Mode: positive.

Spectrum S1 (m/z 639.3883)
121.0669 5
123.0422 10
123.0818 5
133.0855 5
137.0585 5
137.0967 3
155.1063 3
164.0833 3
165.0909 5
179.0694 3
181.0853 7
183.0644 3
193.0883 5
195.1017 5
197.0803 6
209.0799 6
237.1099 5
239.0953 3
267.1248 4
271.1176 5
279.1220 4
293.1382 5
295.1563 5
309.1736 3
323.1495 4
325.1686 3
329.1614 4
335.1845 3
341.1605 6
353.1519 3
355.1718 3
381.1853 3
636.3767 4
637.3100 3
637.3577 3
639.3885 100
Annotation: Ranked ion formulas (unconfirmed): C36H56NaO8+, score 0.13. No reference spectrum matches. Retention 446 s.

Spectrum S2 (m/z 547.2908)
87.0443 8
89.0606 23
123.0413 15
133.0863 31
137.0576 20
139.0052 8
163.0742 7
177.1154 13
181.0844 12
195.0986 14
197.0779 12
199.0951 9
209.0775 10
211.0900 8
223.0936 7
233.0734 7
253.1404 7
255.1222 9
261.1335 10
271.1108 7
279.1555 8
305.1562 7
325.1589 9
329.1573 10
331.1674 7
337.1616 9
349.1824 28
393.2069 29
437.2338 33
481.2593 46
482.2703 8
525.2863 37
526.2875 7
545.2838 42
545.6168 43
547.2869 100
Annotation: Low-mass fragments fit 89.0606 C4H9O2+, 87.0443 C4H7O2+. Formula: undetermined. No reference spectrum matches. Retention 278 s.

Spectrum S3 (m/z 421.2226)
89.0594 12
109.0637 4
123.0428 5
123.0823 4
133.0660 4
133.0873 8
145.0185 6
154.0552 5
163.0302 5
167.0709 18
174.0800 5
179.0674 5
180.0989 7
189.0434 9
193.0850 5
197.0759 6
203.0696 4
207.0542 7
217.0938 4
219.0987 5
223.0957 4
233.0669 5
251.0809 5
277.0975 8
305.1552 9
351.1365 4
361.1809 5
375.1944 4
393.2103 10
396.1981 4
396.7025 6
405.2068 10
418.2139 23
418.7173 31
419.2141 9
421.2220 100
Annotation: Low-mass fragments fit 89.0594 C4H9O2+. Formula: undetermined. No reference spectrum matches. Retention 244 s.

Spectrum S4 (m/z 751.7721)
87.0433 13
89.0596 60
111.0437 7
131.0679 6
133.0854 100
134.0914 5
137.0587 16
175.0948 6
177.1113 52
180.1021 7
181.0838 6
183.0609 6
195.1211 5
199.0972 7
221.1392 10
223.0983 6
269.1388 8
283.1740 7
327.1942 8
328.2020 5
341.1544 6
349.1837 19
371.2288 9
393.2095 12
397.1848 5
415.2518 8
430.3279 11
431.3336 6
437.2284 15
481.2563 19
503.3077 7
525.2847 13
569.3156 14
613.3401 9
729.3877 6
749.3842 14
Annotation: Low-mass fragments fit 89.0596 C4H9O2+, 87.0433 C4H7O2+. Formula: undetermined. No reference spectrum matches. Retention 284 s.

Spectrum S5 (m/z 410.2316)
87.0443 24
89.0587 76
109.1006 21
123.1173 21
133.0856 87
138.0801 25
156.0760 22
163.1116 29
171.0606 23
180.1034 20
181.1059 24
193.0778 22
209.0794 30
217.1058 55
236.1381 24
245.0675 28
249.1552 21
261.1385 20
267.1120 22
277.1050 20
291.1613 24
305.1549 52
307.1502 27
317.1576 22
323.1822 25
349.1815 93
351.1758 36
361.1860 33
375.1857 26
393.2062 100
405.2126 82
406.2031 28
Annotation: Precursor loses NH3 to 393.2062. Low-mass fragments fit 123.1173 C9H15+, 89.0587 C4H9O2+, 87.0443 C4H7O2+. Ranked ion formulas (unconfirmed): C17H36N3O6S+, score 0.44. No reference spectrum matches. Retention 244 s.

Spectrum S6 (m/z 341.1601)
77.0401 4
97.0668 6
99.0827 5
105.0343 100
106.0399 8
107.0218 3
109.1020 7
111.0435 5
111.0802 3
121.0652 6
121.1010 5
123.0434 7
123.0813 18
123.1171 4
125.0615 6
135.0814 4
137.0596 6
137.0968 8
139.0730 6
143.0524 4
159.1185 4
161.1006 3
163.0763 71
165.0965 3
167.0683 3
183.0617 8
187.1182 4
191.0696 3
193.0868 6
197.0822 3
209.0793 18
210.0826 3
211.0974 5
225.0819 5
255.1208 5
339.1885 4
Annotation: Low-mass fragments fit 125.0615 C7H9O2+, 109.1020 C8H13+. Formula: undetermined. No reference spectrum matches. Retention 434 s.

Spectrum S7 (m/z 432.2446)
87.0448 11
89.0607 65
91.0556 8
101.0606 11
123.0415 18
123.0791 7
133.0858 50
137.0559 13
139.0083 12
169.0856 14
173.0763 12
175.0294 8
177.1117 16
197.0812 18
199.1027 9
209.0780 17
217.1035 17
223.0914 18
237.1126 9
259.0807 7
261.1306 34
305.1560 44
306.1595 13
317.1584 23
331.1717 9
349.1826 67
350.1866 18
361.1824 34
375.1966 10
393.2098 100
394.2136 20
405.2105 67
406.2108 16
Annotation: Low-mass fragments fit 89.0607 C4H9O2+, 87.0448 C4H7O2+. Formula: undetermined. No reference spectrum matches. Retention 247 s.

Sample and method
Source: Homo sapiens
MS platform: maXis
Method: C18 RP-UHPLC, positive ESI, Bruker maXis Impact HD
Material: feces (swab extract)
Extract: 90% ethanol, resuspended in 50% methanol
Data set: feeding study
